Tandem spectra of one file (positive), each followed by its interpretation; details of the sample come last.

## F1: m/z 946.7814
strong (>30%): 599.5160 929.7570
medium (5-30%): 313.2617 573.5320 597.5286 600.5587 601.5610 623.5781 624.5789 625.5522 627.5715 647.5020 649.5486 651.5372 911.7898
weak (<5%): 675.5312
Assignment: Likely formula C61H100O6 ([M+NH4]+, ion C61H104NO6+). Class: Glycerolipids. Estimated probability 0.89. Retention time: 26.6 min.
Fragment ions: 599.5160 C43H67O+; 625.5522 C42H73O3+; 647.5020 C43H67O4+; 675.5312 C45H71O4+; 929.7570 C61H101O6+ (loss of NH3)

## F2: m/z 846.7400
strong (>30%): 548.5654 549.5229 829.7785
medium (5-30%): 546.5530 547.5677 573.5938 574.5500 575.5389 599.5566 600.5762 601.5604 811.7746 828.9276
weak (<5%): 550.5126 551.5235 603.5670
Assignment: Ion formula probably C53H98NO6+. What was isolated is the M+2 isotope of that ion. Retention time: 26.6 min.

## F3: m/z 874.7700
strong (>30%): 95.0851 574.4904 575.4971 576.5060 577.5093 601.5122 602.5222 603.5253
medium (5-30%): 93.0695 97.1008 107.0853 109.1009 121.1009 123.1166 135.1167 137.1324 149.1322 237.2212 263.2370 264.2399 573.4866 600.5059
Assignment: The ion is C55H102NO6+. What was isolated is the M+2 isotope of that ion. Retention time: 27.1 min.

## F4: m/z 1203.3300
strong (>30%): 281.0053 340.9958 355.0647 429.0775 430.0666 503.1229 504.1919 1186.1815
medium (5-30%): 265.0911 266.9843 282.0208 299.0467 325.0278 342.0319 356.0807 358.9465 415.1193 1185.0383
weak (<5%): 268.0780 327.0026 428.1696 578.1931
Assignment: Likely siloxane background ion. A better scan would help confirm this. Estimated probability 0.93. Retention time: 25.8 min.

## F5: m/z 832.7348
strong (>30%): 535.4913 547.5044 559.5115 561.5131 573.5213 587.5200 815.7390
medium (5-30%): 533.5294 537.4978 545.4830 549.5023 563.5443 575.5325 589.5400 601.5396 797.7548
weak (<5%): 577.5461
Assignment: Ion formula probably C52H98NO6+. Retention time: 26.8 min.

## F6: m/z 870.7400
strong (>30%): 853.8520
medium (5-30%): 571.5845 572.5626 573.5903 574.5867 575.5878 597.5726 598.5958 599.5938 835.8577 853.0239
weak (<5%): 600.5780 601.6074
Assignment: The ion is C55H98NO6+. What was isolated is the M+2 isotope of that ion. Retention time: 26.2 min.

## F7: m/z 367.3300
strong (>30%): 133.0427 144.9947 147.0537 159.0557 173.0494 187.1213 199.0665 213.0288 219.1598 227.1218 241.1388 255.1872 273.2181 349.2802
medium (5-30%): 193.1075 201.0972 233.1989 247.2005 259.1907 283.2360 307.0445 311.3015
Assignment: Ion formula probably C22H43N2O2+. Some main peaks are unassigned, so the spectrum may be mixed. Retention time: 25.6 min.

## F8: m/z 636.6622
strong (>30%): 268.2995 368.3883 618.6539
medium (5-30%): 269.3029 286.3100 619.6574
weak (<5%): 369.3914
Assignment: [M+H]+ of C42H85NO2; a weak lead is N-[(2S,3R)-3-hydroxyoctadecan-2-yl]tetracosanamide, CCCCCCCCCCCCCCCCCCCCCCCC(=O)NC(C)C(O)CCCCCCCCCCCCCCC or something close to it. Estimated probability 0.52. Retention time: 25.8 min.
Structure candidates for C42H85NO2 [M+H]+, most likely first: N-[(2S,3R)-3-hydroxyoctadecan-2-yl]tetracosanamide, CCCCCCCCCCCCCCCCCCCCCCCC(=O)NC(C)C(O)CCCCCCCCCCCCCCC 52%; N-(1-hydroxyoctadecan-2-yl)tetracosanamide, CCCCCCCCCCCCCCCCCCCCCCCC(=O)NC(CO)CCCCCCCCCCCCCCCC 5%; other 43%
Fragment ions: 268.2995 C18H38N+; 286.3100 C18H40NO+; 368.3883 C24H50NO+; 618.6539 C42H84NO+ (loss of H2O)

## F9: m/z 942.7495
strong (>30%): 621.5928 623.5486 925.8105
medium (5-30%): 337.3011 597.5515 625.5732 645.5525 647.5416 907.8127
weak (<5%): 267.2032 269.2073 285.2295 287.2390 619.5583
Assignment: Ion formula probably C61H100NO6+. Retention time: 25.9 min.

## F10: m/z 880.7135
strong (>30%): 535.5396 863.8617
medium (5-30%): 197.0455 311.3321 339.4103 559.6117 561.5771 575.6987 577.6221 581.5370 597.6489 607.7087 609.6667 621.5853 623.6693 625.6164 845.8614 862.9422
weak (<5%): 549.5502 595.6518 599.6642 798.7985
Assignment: Ion formula probably C52H99NO7P+. A better scan would help confirm this. Retention time: 26.5 min.

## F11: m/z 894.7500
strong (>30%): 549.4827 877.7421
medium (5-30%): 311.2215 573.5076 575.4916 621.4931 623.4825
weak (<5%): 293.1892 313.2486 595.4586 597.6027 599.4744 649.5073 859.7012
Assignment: The ion is C57H100NO6+. Retention time: 26.7 min.

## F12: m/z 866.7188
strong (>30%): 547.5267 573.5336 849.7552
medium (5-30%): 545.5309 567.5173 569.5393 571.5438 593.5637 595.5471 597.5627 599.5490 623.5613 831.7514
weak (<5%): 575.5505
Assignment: Ion formula probably C55H96NO6+. Retention time: 25.9 min.

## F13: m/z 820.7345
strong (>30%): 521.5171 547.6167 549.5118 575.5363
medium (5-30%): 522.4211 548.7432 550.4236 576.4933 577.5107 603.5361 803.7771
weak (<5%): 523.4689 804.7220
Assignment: Ion formula probably C51H98NO6+. A better scan would help confirm this. Estimated probability 0.71. Retention time: 27.0 min.
Fragment ions: 547.6167 C39H79+; 575.5363 C38H71O3+

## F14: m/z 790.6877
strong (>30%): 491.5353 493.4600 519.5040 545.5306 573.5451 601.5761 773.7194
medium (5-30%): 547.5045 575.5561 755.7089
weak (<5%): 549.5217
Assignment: Ion formula probably C49H92NO6+. Retention time: 25.9 min.

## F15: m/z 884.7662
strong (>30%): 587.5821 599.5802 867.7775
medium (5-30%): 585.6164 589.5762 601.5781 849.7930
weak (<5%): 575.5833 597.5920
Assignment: Ion formula probably C56H102NO6+. Retention time: 26.9 min.

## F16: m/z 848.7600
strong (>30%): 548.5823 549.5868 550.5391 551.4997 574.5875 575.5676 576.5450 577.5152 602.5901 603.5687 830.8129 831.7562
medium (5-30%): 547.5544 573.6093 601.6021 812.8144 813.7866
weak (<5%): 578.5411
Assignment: Ion formula probably C53H100NO6+. What was isolated is the M+2 isotope of that ion. Retention time: 27.0 min.

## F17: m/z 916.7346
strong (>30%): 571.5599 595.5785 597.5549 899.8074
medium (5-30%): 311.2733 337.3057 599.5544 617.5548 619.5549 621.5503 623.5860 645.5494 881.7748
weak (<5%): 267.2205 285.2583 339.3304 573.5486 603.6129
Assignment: Ion formula probably C59H98NO6+. Retention time: 25.8 min.

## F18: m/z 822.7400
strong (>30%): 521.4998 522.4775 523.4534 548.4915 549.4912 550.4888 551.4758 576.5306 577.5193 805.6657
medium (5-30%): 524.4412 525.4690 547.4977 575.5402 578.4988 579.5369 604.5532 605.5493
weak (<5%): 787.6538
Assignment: Ion formula probably C51H98NO6+. What was isolated is the M+2 isotope of that ion. Retention time: 27.0 min.

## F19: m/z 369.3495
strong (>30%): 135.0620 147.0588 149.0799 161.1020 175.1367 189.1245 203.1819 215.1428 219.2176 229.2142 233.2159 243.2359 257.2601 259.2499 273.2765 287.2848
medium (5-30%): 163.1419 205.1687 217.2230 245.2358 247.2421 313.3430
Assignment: The ion is C27H45+. A better scan would help confirm this. Some main peaks are unassigned, so the spectrum may be mixed. Retention time: 25.8 min.

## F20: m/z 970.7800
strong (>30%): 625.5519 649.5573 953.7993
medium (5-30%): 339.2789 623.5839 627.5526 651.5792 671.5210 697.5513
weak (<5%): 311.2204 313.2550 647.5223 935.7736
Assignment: Ion formula probably C63H104NO6+. Estimated probability 0.85. Retention time: 26.7 min.
Fragment ions: 625.5519 C42H73O3+; 627.5526 C38H75O6+; 647.5223 C40H71O6+; 649.5573 C47H71N+•; 671.5210 C42H71O6+; 697.5513 C48H73O3+

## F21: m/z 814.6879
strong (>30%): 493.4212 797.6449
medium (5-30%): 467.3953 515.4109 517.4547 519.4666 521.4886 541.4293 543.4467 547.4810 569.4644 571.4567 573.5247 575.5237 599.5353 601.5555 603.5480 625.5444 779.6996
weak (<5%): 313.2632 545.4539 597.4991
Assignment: Ion formula probably C51H92NO6+. A better scan would help confirm this. Retention time: 25.7 min.

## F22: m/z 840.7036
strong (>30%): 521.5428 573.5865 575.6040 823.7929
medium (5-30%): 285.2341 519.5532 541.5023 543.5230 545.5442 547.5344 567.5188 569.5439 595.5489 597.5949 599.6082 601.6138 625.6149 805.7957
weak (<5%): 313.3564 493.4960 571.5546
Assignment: Ion formula probably C53H94NO6+. Retention time: 26.0 min.

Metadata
Source: Homo sapiens
Acquired on: LTQ Velos ETD
Preparation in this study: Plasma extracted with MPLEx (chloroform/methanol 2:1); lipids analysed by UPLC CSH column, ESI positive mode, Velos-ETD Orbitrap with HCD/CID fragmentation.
Run details: clinical group: undiagnosed disease network participant (proband or relative); method: LC-MS/MS lipidomics, positive mode; material: blood plasma
Study: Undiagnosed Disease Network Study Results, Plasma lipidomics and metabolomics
